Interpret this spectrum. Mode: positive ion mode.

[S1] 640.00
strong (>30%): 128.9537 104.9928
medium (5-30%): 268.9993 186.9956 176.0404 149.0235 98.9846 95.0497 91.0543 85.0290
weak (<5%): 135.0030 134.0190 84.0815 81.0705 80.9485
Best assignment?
Likely inorganic or metal-containing ion. A better scan would help confirm this. (p = 0.78). It comes off at 235 s.

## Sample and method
Organism or sample type: Ovis aries
Acquired on: SYNAPT G2 HDMS (Waters)
Sample metadata: treatment: nandrolone weekly starting at tendon repair (6 weeks); method: nanoUPLC reverse phase, positive ESI, Synapt G2 HDMS; material: infraspinatus muscle
Study: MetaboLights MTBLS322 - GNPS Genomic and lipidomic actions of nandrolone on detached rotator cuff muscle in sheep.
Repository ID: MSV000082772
